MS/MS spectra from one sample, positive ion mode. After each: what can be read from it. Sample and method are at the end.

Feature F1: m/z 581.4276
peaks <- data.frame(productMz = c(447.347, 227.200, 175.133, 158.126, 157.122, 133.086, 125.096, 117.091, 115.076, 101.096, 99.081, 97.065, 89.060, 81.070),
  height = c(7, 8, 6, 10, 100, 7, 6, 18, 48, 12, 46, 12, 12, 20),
  annotation = c("C28H47O4+", NA, "C9H19O3+", NA, "C9H17O2+", "C6H13O3+", "C8H13O+", "C6H13O2+", "C6H11O2+", "C6H13O+", "C6H11O+", "C6H9O+", "C4H9O2+", "C6H9+"))
Likely formula C30H60O10 ([M+H]+, ion C30H61O10+). (p = 0.80). Eluted at 5.2 min.
Structure candidates for C30H60O10 [M+H]+, most likely first: C=CCOCC(C)OCC(C)OCC(C)OCC(C)OCC(C)OCC(C)OCC(C)OCC(C)OCC(C)O (in silico): 6%; 1,5,9,13,17,21,25,29,33,37-decaoxacyclotetracontane, C1COCCCOCCCOCCCOCCCOCCCOCCCOCCCOCCCOCCCOC1: 5%; none of these: 89%

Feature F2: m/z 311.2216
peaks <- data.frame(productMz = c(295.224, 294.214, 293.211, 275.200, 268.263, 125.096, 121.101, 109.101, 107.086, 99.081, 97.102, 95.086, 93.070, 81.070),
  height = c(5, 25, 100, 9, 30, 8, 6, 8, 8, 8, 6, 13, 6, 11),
  annotation = c(NA, NA, "C18H29O3+", "C18H27O2+", NA, "C8H13O+", "C9H13+", "C8H13+", "C8H11+", "C6H11O+", "C7H13+", "C7H11+", "C7H9+", "C6H9+"))
Likely formula C18H30O4 ([M+H]+, ion C18H31O4+). (p = 0.71). Eluted at 5.1 min.

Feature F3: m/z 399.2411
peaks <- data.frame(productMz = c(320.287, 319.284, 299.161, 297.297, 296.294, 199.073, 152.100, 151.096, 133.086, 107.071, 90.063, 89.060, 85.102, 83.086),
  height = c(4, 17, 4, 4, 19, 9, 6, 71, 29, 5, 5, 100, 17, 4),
  annotation = c(NA, "C18H39O4+", NA, NA, NA, NA, NA, "C6H15O4+", "C6H13O3+", "C4H11O3+", NA, "C4H9O2+", "C6H13+", NA))
Tentatively 2-[2-(2-dodecoxyethoxy)ethoxy]ethyl hydrogen sulfate, CCCCCCCCCCCCOCCOCCOCCOS(=O)(=O)O or a related isomer (C18H38O7S, [M+H]+). Likely class: Organic sulfuric acids and derivatives. (p = 0.63). Eluted at 5.3 min.
Structure candidates for C18H38O7S [M+H]+, most likely first: 2-[2-(2-dodecoxyethoxy)ethoxy]ethyl hydrogen sulfate, CCCCCCCCCCCCOCCOCCOCCOS(=O)(=O)O: 63%; none of these: 37%

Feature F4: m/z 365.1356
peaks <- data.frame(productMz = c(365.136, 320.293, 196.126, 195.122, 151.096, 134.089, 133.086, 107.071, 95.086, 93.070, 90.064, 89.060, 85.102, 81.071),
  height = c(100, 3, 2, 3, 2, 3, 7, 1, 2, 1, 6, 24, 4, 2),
  annotation = c("C20H22NaO5+ precursor", NA, NA, NA, "C6H15O4+", NA, NA, "C4H11O3+", "C7H11+", "C7H9+", NA, NA, "C6H13+", "C6H9+"))
Likely formula C20H22O5 ([M+Na]+, ion C20H22NaO5+). (p = 0.87). Eluted at 5.3 min.

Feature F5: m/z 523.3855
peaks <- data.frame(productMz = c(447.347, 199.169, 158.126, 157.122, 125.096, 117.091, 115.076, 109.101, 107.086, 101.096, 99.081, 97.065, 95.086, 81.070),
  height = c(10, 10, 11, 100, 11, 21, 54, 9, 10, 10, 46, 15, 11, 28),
  annotation = c(NA, "C12H23O2+", NA, "C9H17O2+", "C8H13O+", "C6H13O2+", "C6H11O2+", "C8H13+", "C8H11+", "C6H13O+", "C6H11O+", "C6H9O+", "C7H11+", "C6H9+"))
Best ion formula, uncertain: C27H55O9+. This ion alone may not settle the call. (p = 0.76). Eluted at 5.1 min.

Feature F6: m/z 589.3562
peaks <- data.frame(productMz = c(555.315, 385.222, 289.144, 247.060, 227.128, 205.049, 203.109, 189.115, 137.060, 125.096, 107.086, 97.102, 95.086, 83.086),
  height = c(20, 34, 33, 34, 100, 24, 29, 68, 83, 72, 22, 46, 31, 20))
Low-mass fragments fit 125.096 C8H13O+, 107.086 C8H11+, 97.102 C7H13+, 95.086 C7H11+, 83.086 C6H11+. Eluted at 4.9 min.

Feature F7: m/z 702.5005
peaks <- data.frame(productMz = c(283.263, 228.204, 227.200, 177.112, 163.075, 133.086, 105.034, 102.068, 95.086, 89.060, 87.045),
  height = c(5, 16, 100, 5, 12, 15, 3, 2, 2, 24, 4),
  annotation = c("C18H35O2+", NA, "C14H27O2+", "C8H17O4+", "C10H11O2+", "C6H13O3+", NA, NA, NA, "C4H9O2+", "C4H7O2+"))
Likely CCCCCCCCCCCC(=O)OCCOCCOCCOCCOCCOCCOCCOCCOCCOCCOCCO or a close isomer (C34H68O13, [M+NH4]+). Likely class: Fatty Acyls. (p = 0.73). Eluted at 5.4 min.
Structure candidates for C34H68O13 [M+NH4]+, most likely first: CCCCCCCCCCCC(=O)OCCOCCOCCOCCOCCOCCOCCOCCOCCOCCOCCO: 73%; none of these: 27%

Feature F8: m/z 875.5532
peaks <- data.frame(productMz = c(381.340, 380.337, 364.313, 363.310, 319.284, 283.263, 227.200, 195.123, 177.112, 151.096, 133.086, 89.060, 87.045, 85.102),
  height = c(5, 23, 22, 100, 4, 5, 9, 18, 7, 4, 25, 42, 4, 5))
Low-mass fragments fit 133.086 C6H13O3+, 89.060 C4H9O2+. Often a marker: 133.086 (polyethylene glycol unit), 89.060 (polyethylene glycol unit); isomers are possible. Eluted at 5.3 min.

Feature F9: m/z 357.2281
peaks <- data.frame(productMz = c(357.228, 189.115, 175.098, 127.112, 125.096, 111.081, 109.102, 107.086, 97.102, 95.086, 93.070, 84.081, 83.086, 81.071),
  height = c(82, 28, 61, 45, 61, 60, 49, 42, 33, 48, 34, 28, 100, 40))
Tentative formulas, best first: C20H29N4O2+, score 0.42. Low-mass fragments fit 127.112 C8H15O+, 125.096 C8H13O+, 111.081 C7H11O+, 109.102 C8H13+, 107.086 C8H11+, 97.102 C7H13+, 95.086 C7H11+, 93.070 C7H9+, 84.081 C5H10N+, 83.086 C6H11+, 81.071 C6H9+. Often a marker: 84.081 (lysine or pipecolate immonium); isomers are possible. Eluted at 4.9 min.

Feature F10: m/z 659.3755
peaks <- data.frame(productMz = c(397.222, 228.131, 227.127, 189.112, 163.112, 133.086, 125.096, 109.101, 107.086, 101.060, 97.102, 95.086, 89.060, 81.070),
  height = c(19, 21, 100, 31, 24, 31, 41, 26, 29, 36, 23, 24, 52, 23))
Tentative formulas, best first: C32H55N2O12+, score 0.26. Low-mass fragments fit 163.112 C11H15O+, 133.086 C6H13O3+, 125.096 C8H13O+, 109.101 C8H13+, 107.086 C8H11+, 101.060 C5H9O2+, 97.102 C7H13+, 95.086 C7H11+, 89.060 C4H9O2+, 81.070 C6H9+. Often a marker: 133.086 (polyethylene glycol unit), 89.060 (polyethylene glycol unit); isomers are possible. Eluted at 5.1 min.

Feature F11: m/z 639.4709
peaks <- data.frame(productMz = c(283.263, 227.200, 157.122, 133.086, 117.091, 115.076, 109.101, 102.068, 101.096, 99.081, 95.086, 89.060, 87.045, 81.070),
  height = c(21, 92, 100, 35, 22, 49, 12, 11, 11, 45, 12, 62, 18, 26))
Tentative formulas, best first: C32H68N2O8P+, score 0.18. Low-mass fragments fit 157.122 C9H17O2+, 133.086 C6H13O3+, 117.091 C6H13O2+, 115.076 C6H11O2+, 109.101 C8H13+, 101.096 C6H13O+, 99.081 C6H11O+, 95.086 C7H11+, 89.060 C4H9O2+, 87.045 C4H7O2+, 81.070 C6H9+. Often a marker: 133.086 (polyethylene glycol unit), 89.060 (polyethylene glycol unit); isomers are possible. Eluted at 5.4 min.

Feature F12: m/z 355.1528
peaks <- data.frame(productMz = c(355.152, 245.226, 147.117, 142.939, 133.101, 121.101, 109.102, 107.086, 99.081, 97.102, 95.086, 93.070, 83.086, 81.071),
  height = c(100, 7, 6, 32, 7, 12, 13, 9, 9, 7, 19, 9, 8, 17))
Low-mass fragments fit 147.117 C11H15+, 133.101 C10H13+, 121.101 C9H13+, 109.102 C8H13+, 107.086 C8H11+, 99.081 C6H11O+, 97.102 C7H13+, 95.086 C7H11+, 93.070 C7H9+, 83.086 C6H11+, 81.071 C6H9+. Eluted at 5.2 min.

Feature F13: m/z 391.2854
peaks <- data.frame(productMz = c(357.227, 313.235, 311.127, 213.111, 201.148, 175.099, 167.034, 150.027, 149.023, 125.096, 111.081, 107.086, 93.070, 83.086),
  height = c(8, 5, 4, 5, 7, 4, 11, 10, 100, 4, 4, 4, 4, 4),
  annotation = c(NA, NA, NA, "C11H17O4+", "C11H21O3+", NA, "C8H7O4+", NA, "C8H5O3+", "C8H13O+", NA, "C8H11+", NA, NA))
Likely formula C24H38O4 ([M+H]+, ion C24H39O4+). (p = 0.85). Eluted at 4.9 min.
Structure candidates for C24H38O4 [M+H]+, most likely first: bis[(2E)-3,7-dimethylocta-2,6-dienyl] butanedioate, CC(C)=CCCC(C)=CCOC(=O)CCC(=O)OCC=C(C)CCC=C(C)C: 7%; Dioctyl Phthalate, CCCCCCCCOC(=O)c1ccccc1C(=O)OCCCCCCCC: 5%; CCCCCCC(C)OC(=O)c1ccccc1C(=O)OC(C)CCCCCC: 5%; bis(ethylhexyl)phthalate, CCCCCC(CC)OC(=O)c1ccccc1C(=O)OC(CC)CCCCC: 3%; none of these: 80%

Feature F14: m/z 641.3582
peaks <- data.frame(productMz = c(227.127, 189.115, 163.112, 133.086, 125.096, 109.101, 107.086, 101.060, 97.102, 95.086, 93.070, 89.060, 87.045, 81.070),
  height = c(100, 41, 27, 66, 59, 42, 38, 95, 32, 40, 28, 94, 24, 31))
Tentative formulas, best first: C31H53N4O8S+, score 0.09. Low-mass fragments fit 163.112 C11H15O+, 133.086 C6H13O3+, 125.096 C8H13O+, 109.101 C8H13+, 107.086 C8H11+, 101.060 C5H9O2+, 97.102 C7H13+, 95.086 C7H11+, 93.070 C7H9+, 89.060 C4H9O2+, 87.045 C4H7O2+, 81.070 C6H9+. Often a marker: 133.086 (polyethylene glycol unit), 89.060 (polyethylene glycol unit); isomers are possible. Eluted at 5.1 min.

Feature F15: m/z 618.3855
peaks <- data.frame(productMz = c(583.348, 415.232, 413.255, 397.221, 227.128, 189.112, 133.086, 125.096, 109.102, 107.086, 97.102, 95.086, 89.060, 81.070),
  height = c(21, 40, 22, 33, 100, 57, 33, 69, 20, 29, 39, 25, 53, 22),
  annotation = c("C31H51O10+", "C21H35O8+", "C22H37O7+", "C21H33O7+", "C12H19O4+", "C9H17O4+", "C6H13O3+", "C8H13O+", "C8H13+", "C8H11+", "C7H13+", "C7H11+", "C4H9O2+", "C6H9+"))
Best ion formula, uncertain: C31H56NO11+. Eluted at 5.1 min.

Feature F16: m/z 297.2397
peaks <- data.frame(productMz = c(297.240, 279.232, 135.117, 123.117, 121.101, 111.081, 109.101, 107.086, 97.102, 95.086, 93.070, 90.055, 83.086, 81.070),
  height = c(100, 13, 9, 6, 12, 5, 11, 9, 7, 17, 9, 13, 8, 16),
  annotation = c("C16H34NaO3+ precursor", NA, "C10H15+", "C9H15+", "C9H13+", "C7H11O+", "C8H13+", "C8H11+", "C7H13+", "C7H11+", "C7H9+", NA, "C6H11+", "C6H9+"))
Likely 2-(2-dodecoxyethoxy)ethanol, CCCCCCCCCCCCOCCOCCO or a close isomer (C16H34O3, [M+Na]+). Likely class: Organooxygen compounds. This ion alone may not settle the call. (p = 0.71). Eluted at 5.3 min.

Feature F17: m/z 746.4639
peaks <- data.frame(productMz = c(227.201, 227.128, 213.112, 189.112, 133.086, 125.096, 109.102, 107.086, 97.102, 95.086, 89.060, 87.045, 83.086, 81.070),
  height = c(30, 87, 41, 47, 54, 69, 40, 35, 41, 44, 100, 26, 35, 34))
Low-mass fragments fit 133.086 C6H13O3+, 125.096 C8H13O+, 109.102 C8H13+, 107.086 C8H11+, 97.102 C7H13+, 95.086 C7H11+, 89.060 C4H9O2+, 87.045 C4H7O2+, 83.086 C6H11+, 81.070 C6H9+. Often a marker: 133.086 (polyethylene glycol unit), 89.060 (polyethylene glycol unit); isomers are possible. Eluted at 5.1 min.

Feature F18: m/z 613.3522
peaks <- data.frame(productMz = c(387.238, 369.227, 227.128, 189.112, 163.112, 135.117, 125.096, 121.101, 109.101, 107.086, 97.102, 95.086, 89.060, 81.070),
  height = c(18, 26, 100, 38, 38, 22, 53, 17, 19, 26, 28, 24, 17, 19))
Low-mass fragments fit 163.112 C11H15O+, 135.117 C10H15+, 125.096 C8H13O+, 121.101 C9H13+, 109.101 C8H13+, 107.086 C8H11+, 97.102 C7H13+, 95.086 C7H11+, 89.060 C4H9O2+, 81.070 C6H9+. Often a marker: 89.060 (polyethylene glycol unit); isomers are possible. Eluted at 5.0 min.

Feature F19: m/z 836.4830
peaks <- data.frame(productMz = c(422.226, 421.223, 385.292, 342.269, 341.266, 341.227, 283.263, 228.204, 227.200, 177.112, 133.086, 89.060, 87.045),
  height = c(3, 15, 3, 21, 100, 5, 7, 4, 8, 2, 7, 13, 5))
Low-mass fragments fit 133.086 C6H13O3+, 89.060 C4H9O2+. Eluted at 5.3 min.

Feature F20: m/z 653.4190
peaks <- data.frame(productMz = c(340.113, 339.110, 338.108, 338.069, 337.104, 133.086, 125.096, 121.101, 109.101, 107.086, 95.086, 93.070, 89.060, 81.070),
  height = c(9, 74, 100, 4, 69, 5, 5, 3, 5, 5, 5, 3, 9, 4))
Low-mass fragments fit 133.086 C6H13O3+, 125.096 C8H13O+, 107.086 C8H11+, 89.060 C4H9O2+. Eluted at 5.0 min.

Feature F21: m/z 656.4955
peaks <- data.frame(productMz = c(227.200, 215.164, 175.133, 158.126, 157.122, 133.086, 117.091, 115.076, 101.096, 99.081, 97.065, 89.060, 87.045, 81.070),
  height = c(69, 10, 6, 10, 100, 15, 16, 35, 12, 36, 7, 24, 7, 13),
  annotation = c("C14H27O2+", "C12H23O3+", "C9H19O3+", NA, "C9H17O2+", "C6H13O3+", "C6H13O2+", "C6H11O2+", "C6H13O+", "C6H11O+", "C6H9O+", "C4H9O2+", "C4H7O2+", "C6H9+"))
Likely formula C33H66O11 ([M+NH4]+, ion C33H70NO11+). Likely class: Organooxygen compounds. (p = 0.83). Eluted at 5.3 min.
Structure candidates for C33H66O11 [M+NH4]+, most likely first: C=CCOCC(C)OCC(C)OCC(C)OCC(C)OCC(C)OCC(C)OCC(C)OCC(C)OCC(C)OCC(C)O (in silico): 15%; C=CCOC(C)COC(C)COC(C)COC(C)COC(C)COC(C)COC(C)COC(C)COC(C)COC(C)CO (in silico): 5%; none of these: 80%

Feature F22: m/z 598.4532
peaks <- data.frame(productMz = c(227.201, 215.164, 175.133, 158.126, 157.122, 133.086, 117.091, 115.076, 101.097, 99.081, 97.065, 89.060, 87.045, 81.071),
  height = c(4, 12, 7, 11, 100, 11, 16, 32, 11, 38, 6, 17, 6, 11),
  annotation = c(NA, "C12H23O3+", "C9H19O3+", NA, "C9H17O2+", "C6H13O3+", "C6H13O2+", "C6H11O2+", "C6H13O+", "C6H11O+", "C6H9O+", "C4H9O2+", "C4H7O2+", "C6H9+"))
Likely formula C30H60O10 ([M+NH4]+, ion C30H64NO10+). (p = 0.88). Eluted at 5.2 min.
Structure candidates for C30H60O10 [M+NH4]+, most likely first: C=CCOCC(C)OCC(C)OCC(C)OCC(C)OCC(C)OCC(C)OCC(C)OCC(C)OCC(C)O (in silico): 16%; C=CCOC(C)COC(C)COC(C)COC(C)COC(C)COC(C)COC(C)COC(C)COC(C)CO (in silico): 4%; 1,5,9,13,17,21,25,29,33,37-decaoxacyclotetracontane, C1COCCCOCCCOCCCOCCCOCCCOCCCOCCCOCCCOCCCOC1: 3%; none of these: 77%

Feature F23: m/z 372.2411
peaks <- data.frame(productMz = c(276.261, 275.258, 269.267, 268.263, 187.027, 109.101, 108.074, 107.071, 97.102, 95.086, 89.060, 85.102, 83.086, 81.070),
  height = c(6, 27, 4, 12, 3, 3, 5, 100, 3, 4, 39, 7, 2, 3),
  annotation = c(NA, "C16H35O3+", NA, NA, NA, NA, NA, "C4H11O3+", NA, NA, "C4H9O2+", "C6H13+", NA, NA))
Likely 2-(2-dodecoxyethoxy)ethyl hydrogen sulfate, CCCCCCCCCCCCOCCOCCOS(=O)(=O)O or a close isomer (C16H34O6S, [M+NH4]+). Likely class: Organic sulfuric acids and derivatives. (p = 0.74). Eluted at 5.3 min.
Structure candidates for C16H34O6S [M+NH4]+, most likely first: 2-(2-dodecoxyethoxy)ethyl hydrogen sulfate, CCCCCCCCCCCCOCCOCCOS(=O)(=O)O: 74%; none of these: 26%

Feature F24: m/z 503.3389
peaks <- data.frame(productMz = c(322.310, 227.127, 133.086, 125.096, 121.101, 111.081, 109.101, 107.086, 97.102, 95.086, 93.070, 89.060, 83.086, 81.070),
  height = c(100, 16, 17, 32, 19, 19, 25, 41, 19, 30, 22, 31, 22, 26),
  annotation = c(NA, NA, NA, "C8H13O+", "C9H13+", "C7H11O+", "C8H13+", "C8H11+", "C7H13+", "C7H11+", "C7H9+", NA, "C6H11+", "C6H9+"))
Best ion formula, uncertain: C30H47O6+. (p = 0.81). Eluted at 5.2 min.

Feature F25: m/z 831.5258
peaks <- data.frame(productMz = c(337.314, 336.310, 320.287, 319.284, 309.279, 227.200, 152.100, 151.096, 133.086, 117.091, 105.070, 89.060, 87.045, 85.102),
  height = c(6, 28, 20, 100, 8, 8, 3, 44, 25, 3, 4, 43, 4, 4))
Low-mass fragments fit 133.086 C6H13O3+, 89.060 C4H9O2+. Often a marker: 133.086 (polyethylene glycol unit), 89.060 (polyethylene glycol unit); isomers are possible. Eluted at 5.3 min.

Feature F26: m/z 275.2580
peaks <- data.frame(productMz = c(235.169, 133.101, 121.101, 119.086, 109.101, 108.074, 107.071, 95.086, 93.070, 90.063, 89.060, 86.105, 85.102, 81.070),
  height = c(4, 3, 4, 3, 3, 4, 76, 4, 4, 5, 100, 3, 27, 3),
  annotation = c(NA, NA, NA, NA, NA, NA, "C4H11O3+", NA, NA, NA, NA, NA, "C6H13+", NA))
Likely 2-(2-dodecoxyethoxy)ethanol, CCCCCCCCCCCCOCCOCCO or a close isomer (C16H34O3, [M+H]+). (p = 0.74). Eluted at 5.2 min.
Structure candidates for C16H34O3 [M+H]+, most likely first: 2-(2-dodecoxyethoxy)ethanol, CCCCCCCCCCCCOCCOCCO: 74%; none of these: 26%

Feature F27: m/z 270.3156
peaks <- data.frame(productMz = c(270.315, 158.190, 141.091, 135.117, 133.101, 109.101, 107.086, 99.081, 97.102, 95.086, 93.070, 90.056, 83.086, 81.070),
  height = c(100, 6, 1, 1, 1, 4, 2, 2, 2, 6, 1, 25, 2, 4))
The ion is C18H40N+. Eluted at 5.2 min.

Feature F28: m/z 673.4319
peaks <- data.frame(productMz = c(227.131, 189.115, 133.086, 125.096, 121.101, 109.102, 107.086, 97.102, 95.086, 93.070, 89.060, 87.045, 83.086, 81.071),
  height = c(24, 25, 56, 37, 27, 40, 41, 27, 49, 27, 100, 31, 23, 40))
Tentative formulas, best first: C39H61O9+, score 0.75. Top candidate: [M+H]+ of C39H60O9. Assuming C39H61O9+: fragment formulas: 125.096 C8H13O+, 121.101 C9H13+, 109.102 C8H13+, 107.086 C8H11+, 97.102 C7H13+, 95.086 C7H11+, 93.070 C7H9+, 87.045 C4H7O2+, 83.086 C6H11+, 81.071 C6H9+. Eluted at 5.2 min.

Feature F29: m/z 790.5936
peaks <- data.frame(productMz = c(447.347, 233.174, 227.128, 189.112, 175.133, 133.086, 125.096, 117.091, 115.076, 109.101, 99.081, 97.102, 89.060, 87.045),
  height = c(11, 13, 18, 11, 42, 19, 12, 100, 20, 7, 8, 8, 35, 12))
Low-mass fragments fit 133.086 C6H13O3+, 125.096 C8H13O+, 117.091 C6H13O2+, 115.076 C6H11O2+, 109.101 C8H13+, 99.081 C6H11O+, 97.102 C7H13+, 89.060 C4H9O2+, 87.045 C4H7O2+. Often a marker: 133.086 (polyethylene glycol unit), 89.060 (polyethylene glycol unit); isomers are possible. Eluted at 5.1 min.

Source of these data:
Species: Homo sapiens
Acquired on: Q Exactive
Preparation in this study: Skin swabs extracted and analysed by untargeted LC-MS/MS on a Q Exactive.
Material: skin swab
Title: MS Person Group 2
